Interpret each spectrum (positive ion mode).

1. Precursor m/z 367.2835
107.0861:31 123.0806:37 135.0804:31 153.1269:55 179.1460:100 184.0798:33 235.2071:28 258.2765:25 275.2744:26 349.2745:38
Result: Fragments: 349.2745 C22H37O3+, 153.1269 C10H17O+, 123.0806 C8H11O+, 107.0861 C8H11+. Tentative composition C22H39O4+. Much of the strong signal is not assigned to this ion. RT = 401 s

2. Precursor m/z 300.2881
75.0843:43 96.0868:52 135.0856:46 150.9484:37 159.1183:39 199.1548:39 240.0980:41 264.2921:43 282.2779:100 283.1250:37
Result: Mass differences fit H2O to 282.2779. Tentative composition C18H38NO2+. Much of the strong signal is not assigned to this ion. RT = 374 s

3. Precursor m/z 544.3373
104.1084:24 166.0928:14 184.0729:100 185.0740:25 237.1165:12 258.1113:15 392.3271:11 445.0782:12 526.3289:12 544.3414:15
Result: Assigned ions: 526.3289 C28H49NO6P+, 392.3271 C21H47NO3P+, 184.0729 C5H15NO4P+, 104.1084 C5H14NO+. Tentative composition C28H51NO7P+. Class: Glycerophospholipids. RT = 378 s

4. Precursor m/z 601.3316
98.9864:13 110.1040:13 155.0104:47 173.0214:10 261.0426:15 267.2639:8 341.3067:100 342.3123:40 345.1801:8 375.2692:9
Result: A weak lead: LPI 18:0, C27H53O12P, [M+H]+. RT = 417 s

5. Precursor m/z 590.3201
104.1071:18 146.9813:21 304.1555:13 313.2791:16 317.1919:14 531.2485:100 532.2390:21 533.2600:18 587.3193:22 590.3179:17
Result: Probably LPC 22:6, C30H50NO7P, as [M+Na]+. RT = 389 s

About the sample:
The study covers: Acropora, Porites
MS platform: maXis
Preparation in this study: Tissue discs extracted in 70% methanol/30% water; Bruker maXis qTOF, water-acetonitrile gradient with 0.1% formic acid, 0.5 ml/min, positive mode data-dependent MS/MS.
Study design: Coral holobionts on remote reef islands were sampled along transects across the interface with competing algae or other corals. Samples A to E run from coral, through the interaction zone, into the competitor. The study tests how self versus non-self interactions change the coral metabolome.
Sample metadata: method: maXis qTOF positive mode; material: coral or algae tissue disc; transect sample: E; setting: Flint island; extract: 70% methanol
Project: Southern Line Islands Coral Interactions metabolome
